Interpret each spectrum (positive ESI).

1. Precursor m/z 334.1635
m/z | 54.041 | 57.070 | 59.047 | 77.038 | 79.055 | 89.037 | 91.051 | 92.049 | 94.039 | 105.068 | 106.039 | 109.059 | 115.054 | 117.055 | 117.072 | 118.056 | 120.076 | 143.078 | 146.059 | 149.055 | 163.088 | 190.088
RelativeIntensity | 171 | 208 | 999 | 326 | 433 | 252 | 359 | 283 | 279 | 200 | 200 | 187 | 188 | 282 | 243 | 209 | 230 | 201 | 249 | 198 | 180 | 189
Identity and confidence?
Ion C18H24NO5+, likely [M+H]+ of C18H23NO5; structure open. RT = 108 s.
Fragment ions: 57.070: C4H9+; 59.047: C3H7O+; 77.038: C6H5+; 79.055: C6H7+; 92.049: C6H6N+; 105.068: C8H9+; 115.054: C9H7+; 117.055: C5H9O3+; 146.059: C9H8NO+ loss of C9H16O4
Candidates for C18H23NO5 [M+H]+, with the chance of each: 0.25 Seneciphylline, C=C1CC(=CC)C(=O)OC2CCN3CC=C(COC(=O)C1(C)O)C23; 0.04 O=C(O)CON=C1CC2C1CC(CCC(O)c1ccccc1)C2O; 0.03 O=C(O)CON=C1CC2C1CC(O)C2CCC(O)c1ccccc1; 0.68 not listed

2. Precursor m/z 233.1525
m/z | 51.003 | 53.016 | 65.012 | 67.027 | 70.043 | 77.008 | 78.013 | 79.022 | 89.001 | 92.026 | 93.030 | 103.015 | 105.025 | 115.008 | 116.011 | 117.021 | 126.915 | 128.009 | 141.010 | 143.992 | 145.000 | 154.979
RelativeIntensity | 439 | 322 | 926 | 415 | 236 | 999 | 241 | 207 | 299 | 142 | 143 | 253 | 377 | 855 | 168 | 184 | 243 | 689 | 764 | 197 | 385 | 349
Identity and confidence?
Ion formula probably C15H21O2+. This scan alone may not settle the call. Much of the strong signal is not assigned to this ion. RT = 109 s

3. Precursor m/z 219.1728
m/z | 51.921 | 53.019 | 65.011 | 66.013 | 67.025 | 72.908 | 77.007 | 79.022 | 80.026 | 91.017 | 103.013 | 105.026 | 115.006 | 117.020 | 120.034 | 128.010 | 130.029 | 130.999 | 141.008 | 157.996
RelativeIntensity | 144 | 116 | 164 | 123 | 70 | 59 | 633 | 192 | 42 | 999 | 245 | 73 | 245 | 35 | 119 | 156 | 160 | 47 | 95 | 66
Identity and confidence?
Composition C15H23O+; not identified further. This scan alone may not settle the call. Much of the strong signal is not assigned to this ion. RT = 110 s

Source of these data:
Source: Antarctic bacteria
MS platform: Agilent QTOF
Medium: ES
Study: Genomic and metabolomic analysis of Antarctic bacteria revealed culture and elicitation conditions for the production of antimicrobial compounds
Keywords: Metabolome, Antarctic, Bacteria
